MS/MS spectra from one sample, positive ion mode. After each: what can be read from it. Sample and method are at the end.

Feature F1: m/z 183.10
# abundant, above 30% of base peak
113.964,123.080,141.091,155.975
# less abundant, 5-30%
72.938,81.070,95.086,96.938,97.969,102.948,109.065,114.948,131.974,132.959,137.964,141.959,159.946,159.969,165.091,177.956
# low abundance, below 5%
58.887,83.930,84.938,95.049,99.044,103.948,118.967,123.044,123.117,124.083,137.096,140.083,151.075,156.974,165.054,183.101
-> By mass alone: 95.086 C7H11+, 81.070 C6H9+. Elutes at 3.1 min.

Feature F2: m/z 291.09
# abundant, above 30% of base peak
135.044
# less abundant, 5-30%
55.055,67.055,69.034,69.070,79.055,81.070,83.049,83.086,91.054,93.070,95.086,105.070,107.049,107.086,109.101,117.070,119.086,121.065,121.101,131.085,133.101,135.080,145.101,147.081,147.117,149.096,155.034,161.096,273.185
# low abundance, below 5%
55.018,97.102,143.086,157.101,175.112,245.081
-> By mass alone: 147.117 C11H15+, 145.101 C11H13+, 131.085 C10H11+, 119.086 C9H11+, 117.070 C9H9+, 109.101 C8H13+, 107.086 C8H11+, 107.049 C7H7O+, 105.070 C8H9+, 95.086 C7H11+, 93.070 C7H9+, 91.054 C7H7+, 83.086 C6H11+, 83.049 C5H7O+, 81.070 C6H9+, 79.055 C6H7+, 69.070 C5H9+, 69.034 C4H5O+, 67.055 C5H7+, 55.055 C4H7+. Elutes at 3.1 min.

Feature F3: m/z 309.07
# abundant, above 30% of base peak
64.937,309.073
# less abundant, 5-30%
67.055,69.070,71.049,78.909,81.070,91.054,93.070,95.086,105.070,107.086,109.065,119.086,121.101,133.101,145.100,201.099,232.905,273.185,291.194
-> By mass alone: 107.086 C8H11+, 105.070 C8H9+, 95.086 C7H11+, 93.070 C7H9+, 91.054 C7H7+, 81.070 C6H9+, 71.049 C4H7O+, 69.070 C5H9+, 67.055 C5H7+. Often a marker: 91.054 (benzyl or tropylium); isomers are possible. Elutes at 3.2 min.

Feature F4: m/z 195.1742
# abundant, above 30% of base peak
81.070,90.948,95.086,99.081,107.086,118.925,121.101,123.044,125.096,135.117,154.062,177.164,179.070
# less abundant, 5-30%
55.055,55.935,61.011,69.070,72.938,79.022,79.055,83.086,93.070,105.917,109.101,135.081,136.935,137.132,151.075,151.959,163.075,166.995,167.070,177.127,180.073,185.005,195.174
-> By mass alone: 137.132 C10H17+, 109.101 C8H13+, 107.086 C8H11+, 99.081 C6H11O+, 95.086 C7H11+, 93.070 C7H9+, 83.086 C6H11+, 81.070 C6H9+, 79.055 C6H7+, 69.070 C5H9+, 55.055 C4H7+. Elutes at 3.2 min.

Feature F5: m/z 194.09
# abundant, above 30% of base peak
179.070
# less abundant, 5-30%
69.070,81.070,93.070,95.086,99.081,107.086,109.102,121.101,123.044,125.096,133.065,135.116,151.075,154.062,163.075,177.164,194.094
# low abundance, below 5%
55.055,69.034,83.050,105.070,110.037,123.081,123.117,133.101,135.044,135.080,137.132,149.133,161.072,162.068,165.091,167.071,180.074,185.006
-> By mass alone: 69.070 C5H9+. Elutes at 3.2 min.

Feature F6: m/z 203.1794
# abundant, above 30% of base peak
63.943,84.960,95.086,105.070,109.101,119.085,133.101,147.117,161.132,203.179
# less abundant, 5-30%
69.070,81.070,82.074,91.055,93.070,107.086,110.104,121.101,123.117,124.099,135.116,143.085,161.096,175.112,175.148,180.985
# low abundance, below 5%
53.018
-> By mass alone: 161.132 C12H17+, 147.117 C11H15+, 123.117 C9H15+, 119.085 C9H11+, 109.101 C8H13+, 107.086 C8H11+, 105.070 C8H9+, 95.086 C7H11+, 93.070 C7H9+, 91.055 C7H7+, 81.070 C6H9+, 69.070 C5H9+. Elutes at 3.2 min.

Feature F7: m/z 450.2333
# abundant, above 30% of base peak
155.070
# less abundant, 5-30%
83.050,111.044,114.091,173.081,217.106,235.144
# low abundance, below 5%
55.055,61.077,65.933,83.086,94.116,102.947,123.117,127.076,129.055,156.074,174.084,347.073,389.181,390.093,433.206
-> By mass alone: 83.050 C5H7O+. Elutes at 3.5 min.

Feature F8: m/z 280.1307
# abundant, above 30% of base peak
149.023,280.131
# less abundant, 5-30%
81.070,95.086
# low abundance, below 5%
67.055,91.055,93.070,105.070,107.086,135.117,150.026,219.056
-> By mass alone: 107.086 C8H11+, 105.070 C8H9+, 95.086 C7H11+, 93.070 C7H9+, 91.055 C7H7+, 81.070 C6H9+, 67.055 C5H7+. Elutes at 3.6 min.

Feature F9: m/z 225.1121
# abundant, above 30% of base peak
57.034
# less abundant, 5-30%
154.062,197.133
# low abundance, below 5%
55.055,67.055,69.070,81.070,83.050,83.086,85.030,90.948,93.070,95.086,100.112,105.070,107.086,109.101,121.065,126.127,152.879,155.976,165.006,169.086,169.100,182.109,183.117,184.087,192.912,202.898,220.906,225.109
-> By mass alone: 57.034 C3H5O+. Elutes at 3.6 min.

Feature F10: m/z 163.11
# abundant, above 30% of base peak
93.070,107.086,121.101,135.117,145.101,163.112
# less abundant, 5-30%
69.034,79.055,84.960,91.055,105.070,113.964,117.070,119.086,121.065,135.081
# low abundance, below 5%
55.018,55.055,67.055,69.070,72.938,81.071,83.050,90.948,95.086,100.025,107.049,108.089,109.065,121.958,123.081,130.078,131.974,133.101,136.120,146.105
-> By mass alone: 145.101 C11H13+, 119.086 C9H11+, 117.070 C9H9+, 107.086 C8H11+, 105.070 C8H9+, 93.070 C7H9+, 91.055 C7H7+, 69.034 C4H5O+. Elutes at 3.7 min.

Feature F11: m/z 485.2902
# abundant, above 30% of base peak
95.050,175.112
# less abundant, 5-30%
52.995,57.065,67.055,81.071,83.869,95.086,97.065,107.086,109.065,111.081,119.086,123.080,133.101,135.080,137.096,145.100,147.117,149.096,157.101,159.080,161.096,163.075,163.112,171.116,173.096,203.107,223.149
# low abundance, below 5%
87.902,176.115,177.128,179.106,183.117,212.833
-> By mass alone: 171.116 C13H15+, 157.101 C12H13+, 147.117 C11H15+, 119.086 C9H11+, 111.081 C7H11O+, 107.086 C8H11+, 95.086 C7H11+, 95.050 C6H7O+, 81.071 C6H9+, 67.055 C5H7+. Elutes at 3.7 min.

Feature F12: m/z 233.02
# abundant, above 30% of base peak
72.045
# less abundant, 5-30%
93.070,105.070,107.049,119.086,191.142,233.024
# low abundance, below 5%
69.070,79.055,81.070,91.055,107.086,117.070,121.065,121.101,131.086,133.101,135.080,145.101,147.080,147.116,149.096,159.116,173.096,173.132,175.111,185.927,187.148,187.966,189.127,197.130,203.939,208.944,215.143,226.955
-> By mass alone: 93.070 C7H9+. Elutes at 3.8 min.

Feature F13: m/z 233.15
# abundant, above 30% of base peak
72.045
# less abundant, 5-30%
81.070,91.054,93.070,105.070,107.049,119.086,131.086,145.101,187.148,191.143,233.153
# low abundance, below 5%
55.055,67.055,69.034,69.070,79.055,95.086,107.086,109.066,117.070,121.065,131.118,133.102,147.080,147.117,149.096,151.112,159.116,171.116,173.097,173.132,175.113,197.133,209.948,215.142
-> By mass alone: 93.070 C7H9+, 81.070 C6H9+, 72.045 C3H6NO+. Elutes at 3.8 min.

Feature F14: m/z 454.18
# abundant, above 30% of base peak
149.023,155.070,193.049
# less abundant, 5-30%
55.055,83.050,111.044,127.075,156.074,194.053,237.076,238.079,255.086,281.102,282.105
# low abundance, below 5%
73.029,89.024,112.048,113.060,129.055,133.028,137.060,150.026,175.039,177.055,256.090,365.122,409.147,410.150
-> Likely formula C22H28O10 ([M+H]+, ion C22H29O10+). Class: Carboxylic acids and derivatives. What was isolated is the M+1 isotope of that ion. (p = 0.72). Elutes at 3.9 min.

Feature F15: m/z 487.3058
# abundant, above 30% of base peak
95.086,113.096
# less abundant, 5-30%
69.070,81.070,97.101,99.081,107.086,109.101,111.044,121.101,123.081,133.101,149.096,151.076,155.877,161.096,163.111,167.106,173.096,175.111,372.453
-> By mass alone: 109.101 C8H13+, 107.086 C8H11+, 97.101 C7H13+, 95.086 C7H11+, 81.070 C6H9+, 69.070 C5H9+. Elutes at 4.0 min.

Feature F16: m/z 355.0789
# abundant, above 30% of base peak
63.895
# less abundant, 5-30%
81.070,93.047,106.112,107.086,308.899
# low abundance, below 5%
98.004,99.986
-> By mass alone: 107.086 C8H11+, 81.070 C6H9+. Elutes at 4.3 min.

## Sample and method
Organism: Euphorbiaceae
Acquired on: Q-Exactive Plus
Preparation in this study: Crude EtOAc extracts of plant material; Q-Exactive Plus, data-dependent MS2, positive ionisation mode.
Material: plant crude extract
Method: Q-Exactive Plus, ddMS2, positive mode
Setting: New Caledonia
Extract: ethyl acetate
Study: New Caledonian Euphorbiaceae part1
